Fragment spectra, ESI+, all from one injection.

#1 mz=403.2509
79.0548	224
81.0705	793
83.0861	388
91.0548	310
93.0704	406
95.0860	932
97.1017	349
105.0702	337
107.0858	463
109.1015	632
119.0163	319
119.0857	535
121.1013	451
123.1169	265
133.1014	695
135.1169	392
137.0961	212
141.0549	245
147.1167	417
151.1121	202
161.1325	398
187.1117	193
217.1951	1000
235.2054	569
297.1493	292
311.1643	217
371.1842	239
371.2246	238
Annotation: By mass alone: 161.1325 C12H17+, 151.1121 C10H15O+, 141.0549 C7H9O3+, 137.0961 C9H13O+, 135.1169 C10H15+, 133.1014 C10H13+, 123.1169 C9H15+, 121.1013 C9H13+, 119.0857 C9H11+, 109.1015 C8H13+, 107.0858 C8H11+, 105.0702 C8H9+, 97.1017 C7H13+, 95.0860 C7H11+, 93.0704 C7H9+, 91.0548 C7H7+, 83.0861 C6H11+, 81.0705 C6H9+, 79.0548 C6H7+. Possible markers: 91.0548 (benzyl or tropylium). Candidate ion formulas, none certain: C21H39O5S+ 0.25. It comes off at 626 s.

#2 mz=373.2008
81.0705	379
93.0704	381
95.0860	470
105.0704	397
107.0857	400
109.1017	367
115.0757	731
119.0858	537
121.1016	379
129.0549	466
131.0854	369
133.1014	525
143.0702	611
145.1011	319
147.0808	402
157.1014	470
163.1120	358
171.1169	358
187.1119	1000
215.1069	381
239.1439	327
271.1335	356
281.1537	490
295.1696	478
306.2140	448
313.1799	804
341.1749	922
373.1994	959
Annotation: Precursor loses CH4O to 341.1749, C2H4O2 to 313.1799. Candidate ion formulas, none certain: C22H29O5+ 0.89. Under C22H29O5+: fragment formulas: 341.1749 C21H25O4+, 313.1799 C20H25O3+, 295.1696 C20H23O2+, 281.1537 C19H21O2+, 271.1335 C17H19O3+, 239.1439 C17H19O+, 215.1069 C14H15O2+, 187.1119 C13H15O+, 171.1169 C13H15+, 163.1120 C11H15O+, 157.1014 C12H13+, 147.0808 C10H11O+, 145.1011 C11H13+, 143.0702 C7H11O3+, 133.1014 C10H13+, 131.0854 C10H11+, 129.0549 C6H9O3+, 121.1016 C9H13+, 119.0858 C9H11+, 115.0757 C6H11O2+, 109.1017 C8H13+, 107.0857 C8H11+, 105.0704 C8H9+, 95.0860 C7H11+, 93.0704 C7H9+, 81.0705 C6H9+. It comes off at 628 s.

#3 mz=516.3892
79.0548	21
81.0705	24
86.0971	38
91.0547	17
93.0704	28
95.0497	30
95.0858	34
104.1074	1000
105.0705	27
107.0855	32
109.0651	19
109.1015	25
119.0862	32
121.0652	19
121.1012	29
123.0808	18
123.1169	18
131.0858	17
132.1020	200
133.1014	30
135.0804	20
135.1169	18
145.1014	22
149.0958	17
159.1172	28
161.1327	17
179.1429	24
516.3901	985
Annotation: Tentatively LDGCC 18:1, CCCCCCCCC=CCCCCCCCC(=O)OCC(O)COC(OCC[N+](C)(C)C)C(=O)[O-] or a related isomer (C28H53NO7, [M+H]+). This scan alone may not settle the call. Confidence 0.59. It comes off at 631 s.
Structure candidates for C28H53NO7 [M+H]+, most likely first: LDGCC 18:1, CCCCCCCCC=CCCCCCCCC(=O)OCC(O)COC(OCC[N+](C)(C)C)C(=O)[O-], p=59% | something else, p=41%
Assigned peaks: m/z 104.1074 C5H14NO+ | m/z 132.1020 C6H14NO2+ | m/z 516.3901 precursor

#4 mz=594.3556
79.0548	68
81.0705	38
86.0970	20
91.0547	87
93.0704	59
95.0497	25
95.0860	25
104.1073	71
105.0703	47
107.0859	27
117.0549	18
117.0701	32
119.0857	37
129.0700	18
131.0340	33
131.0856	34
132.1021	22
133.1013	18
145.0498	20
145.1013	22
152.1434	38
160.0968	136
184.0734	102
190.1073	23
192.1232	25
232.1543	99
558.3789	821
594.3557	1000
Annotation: By mass alone: 160.0968 C7H14NO3+, 105.0703 C8H9+, 104.1073 C5H14NO+, 93.0704 C7H9+, 91.0547 C7H7+, 79.0548 C6H7+. It comes off at 631 s.

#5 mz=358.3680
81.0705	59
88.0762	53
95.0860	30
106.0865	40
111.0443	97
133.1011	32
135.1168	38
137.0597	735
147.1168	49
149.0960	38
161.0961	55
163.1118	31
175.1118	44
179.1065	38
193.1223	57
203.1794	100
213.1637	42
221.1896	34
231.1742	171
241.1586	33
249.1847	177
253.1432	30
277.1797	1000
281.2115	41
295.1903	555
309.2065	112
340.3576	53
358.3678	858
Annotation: Best ion formula, uncertain: C22H48NO2+. This scan alone may not settle the call. Some main peaks are unassigned, so the spectrum may be mixed. It comes off at 633 s.

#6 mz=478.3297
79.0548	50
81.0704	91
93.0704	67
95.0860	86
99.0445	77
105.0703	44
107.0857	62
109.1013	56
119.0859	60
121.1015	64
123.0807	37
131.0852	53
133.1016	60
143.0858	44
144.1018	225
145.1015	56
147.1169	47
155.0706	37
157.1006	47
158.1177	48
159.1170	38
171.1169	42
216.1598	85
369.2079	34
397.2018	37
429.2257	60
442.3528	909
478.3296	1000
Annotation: By mass alone: 158.1177 C8H16NO2+, 147.1169 C11H15+, 145.1015 C11H13+, 133.1016 C10H13+, 121.1015 C9H13+, 119.0859 C9H11+, 109.1013 C8H13+, 107.0857 C8H11+, 99.0445 C5H7O2+, 95.0860 C7H11+, 93.0704 C7H9+, 81.0704 C6H9+, 79.0548 C6H7+. It comes off at 635 s.

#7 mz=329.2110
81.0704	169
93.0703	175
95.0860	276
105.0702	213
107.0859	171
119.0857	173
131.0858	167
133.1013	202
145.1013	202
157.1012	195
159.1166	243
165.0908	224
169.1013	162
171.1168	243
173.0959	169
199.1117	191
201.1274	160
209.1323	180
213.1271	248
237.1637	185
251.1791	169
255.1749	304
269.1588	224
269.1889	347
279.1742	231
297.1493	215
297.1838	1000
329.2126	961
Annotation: Ion formula C21H29O3+; adduct and structure open. Confidence 1.00. It comes off at 636 s.
Assigned peaks: m/z 81.0704 C6H9+ | m/z 93.0703 C7H9+ | m/z 95.0860 C7H11+ | m/z 105.0702 C8H9+ | m/z 107.0859 C8H11+ | m/z 119.0857 C9H11+ | m/z 131.0858 C10H11+ | m/z 133.1013 C10H13+ | m/z 145.1013 C11H13+ | m/z 157.1012 C12H13+ | m/z 159.1166 C12H15+ | m/z 165.0908 C10H13O2+ | m/z 169.1013 C13H13+ | m/z 171.1168 C13H15+ | m/z 173.0959 C12H13O+ | m/z 199.1117 C14H15O+ | m/z 201.1274 C14H17O+ | m/z 209.1323 C16H17+ | m/z 213.1271 C15H17O+ | m/z 237.1637 C18H21+ (loss of C3H8O3) | m/z 255.1749 C18H23O+ (loss of C3H6O2) | m/z 279.1742 C20H23O+ (loss of CH6O2) | m/z 329.2126 precursor

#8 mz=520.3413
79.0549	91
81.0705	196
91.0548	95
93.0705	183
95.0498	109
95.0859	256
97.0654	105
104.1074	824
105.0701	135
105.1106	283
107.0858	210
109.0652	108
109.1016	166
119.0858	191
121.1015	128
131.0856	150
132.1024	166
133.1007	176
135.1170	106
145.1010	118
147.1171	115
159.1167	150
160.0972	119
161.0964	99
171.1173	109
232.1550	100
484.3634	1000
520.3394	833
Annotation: By mass alone: 171.1173 C13H15+, 160.0972 C7H14NO3+, 147.1171 C11H15+, 135.1170 C10H15+, 132.1024 C6H14NO2+, 131.0856 C10H11+, 121.1015 C9H13+, 119.0858 C9H11+, 109.1016 C8H13+, 109.0652 C7H9O+, 107.0858 C8H11+, 105.0701 C8H9+, 104.1074 C5H14NO+, 97.0654 C6H9O+, 95.0859 C7H11+, 95.0498 C6H7O+, 93.0705 C7H9+, 91.0548 C7H7+, 81.0705 C6H9+, 79.0549 C6H7+. Possible markers: 104.1074 (choline). It comes off at 636 s.

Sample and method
Source given for the study: environmental samples
Instrument: Q Exactive
Setting: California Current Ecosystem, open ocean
Material: seawater dissolved organic matter
Extract: solid-phase extraction, PPL cartridge
Study: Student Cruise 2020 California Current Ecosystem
